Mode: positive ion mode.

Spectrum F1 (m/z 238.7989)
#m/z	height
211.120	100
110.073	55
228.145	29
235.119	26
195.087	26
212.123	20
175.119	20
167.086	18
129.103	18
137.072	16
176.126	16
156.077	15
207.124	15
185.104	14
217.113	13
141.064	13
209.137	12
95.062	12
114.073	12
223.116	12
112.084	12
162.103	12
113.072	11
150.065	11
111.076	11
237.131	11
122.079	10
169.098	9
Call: No confident match or formula. RT 57 s.

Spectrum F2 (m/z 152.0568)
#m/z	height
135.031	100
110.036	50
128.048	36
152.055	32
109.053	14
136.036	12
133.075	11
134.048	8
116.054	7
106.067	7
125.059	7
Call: Ion formula C5H6N5O+; adduct and structure open. May be an in-source fragment. RT 73 s.

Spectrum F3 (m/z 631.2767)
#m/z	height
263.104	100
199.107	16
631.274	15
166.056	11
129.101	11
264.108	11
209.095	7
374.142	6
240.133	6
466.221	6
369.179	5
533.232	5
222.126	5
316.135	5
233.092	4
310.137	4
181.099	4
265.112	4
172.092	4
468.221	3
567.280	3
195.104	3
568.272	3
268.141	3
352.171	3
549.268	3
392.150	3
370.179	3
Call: Likely formula C26H42N6O10S ([M+H]+, ion C26H43N6O10S+). Class: Polypeptides. (p = 0.89). RT 111 s.
Peak formulas, by exact mass: 209.095: C7H17N2O3S+ | 233.092: C12H13N2O3+ | 240.133: C11H18N3O3+ | 263.104: C14H11N6+ | 310.137: C18H20N3S+ | 374.142: C20H24NO4S+ | 466.221: C19H36N3O8S+ | 631.274: precursor
Ranked candidates for C26H42N6O10S [M+H]+: CS(=O)CCC(NC(=O)C1CCCN1C(=O)C(CCC(=O)O)NC(=O)C(CCCCN)NC(=O)C1CCC(=O)N1)C(=O)O (in silico): 23% | none of these: 77%

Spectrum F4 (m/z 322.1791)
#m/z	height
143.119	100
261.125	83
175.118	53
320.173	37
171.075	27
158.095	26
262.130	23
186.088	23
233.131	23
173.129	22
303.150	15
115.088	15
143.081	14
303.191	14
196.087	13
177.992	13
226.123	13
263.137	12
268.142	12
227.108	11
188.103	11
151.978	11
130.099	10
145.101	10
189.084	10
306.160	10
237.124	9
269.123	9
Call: Low-mass fragments fit 145.101 C11H13+, 143.081 C6H11N2O2+. RT 112 s.

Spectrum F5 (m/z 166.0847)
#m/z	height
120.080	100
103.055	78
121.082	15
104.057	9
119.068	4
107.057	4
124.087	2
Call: Neutral losses: CH2O2 to 120.080. Low-mass fragments fit 120.080 C8H10N+. Possible markers: 120.080 (phenylalanine immonium). RT 151 s.

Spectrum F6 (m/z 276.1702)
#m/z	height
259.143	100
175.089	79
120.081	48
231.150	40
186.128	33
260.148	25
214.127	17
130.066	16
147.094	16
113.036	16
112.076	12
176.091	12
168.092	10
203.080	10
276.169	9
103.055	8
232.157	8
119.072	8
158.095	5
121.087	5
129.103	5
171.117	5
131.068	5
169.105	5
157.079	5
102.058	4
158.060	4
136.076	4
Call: Neutral losses: NH3 to 259.143. Low-mass fragments fit 120.081 C8H10N+, 112.076 C6H10NO+, 103.055 C8H7+. Possible markers: 120.081 (phenylalanine immonium). RT 161 s.

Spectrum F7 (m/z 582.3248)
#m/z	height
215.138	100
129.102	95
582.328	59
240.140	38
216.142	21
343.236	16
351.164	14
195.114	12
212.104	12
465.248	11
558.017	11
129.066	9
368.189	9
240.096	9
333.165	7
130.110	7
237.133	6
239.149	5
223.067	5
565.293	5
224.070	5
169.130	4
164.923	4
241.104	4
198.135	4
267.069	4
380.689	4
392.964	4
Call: Low-mass fragments fit 129.102 C6H13N2O+, 129.066 C5H9N2O2+. RT 182 s.

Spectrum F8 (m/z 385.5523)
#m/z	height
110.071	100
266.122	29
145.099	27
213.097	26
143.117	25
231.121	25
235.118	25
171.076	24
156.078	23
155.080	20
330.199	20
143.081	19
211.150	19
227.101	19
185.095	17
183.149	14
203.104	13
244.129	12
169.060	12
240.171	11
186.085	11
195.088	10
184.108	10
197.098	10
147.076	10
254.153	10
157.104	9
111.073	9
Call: Low-mass fragments fit 171.076 C7H11N2O3+, 169.060 C7H9N2O3+, 147.076 C5H11N2O3+, 143.081 C6H11N2O2+, 110.071 C5H8N3+. Possible markers: 110.071 (histidine immonium). RT 204 s.

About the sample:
Sample origin: Staphylococcus aureus
Mass spectrometer: maXis
Preparation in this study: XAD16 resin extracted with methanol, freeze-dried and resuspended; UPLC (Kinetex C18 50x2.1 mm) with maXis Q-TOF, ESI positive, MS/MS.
Sample: medium: BHI with XAD16; setting: anaerobic; material: culture XAD16 extract; treatment: monoculture; method: C18 reversed phase, maXis Q-TOF, ESI positive; strain: JE2; extract: methanol-water (4:1)
Data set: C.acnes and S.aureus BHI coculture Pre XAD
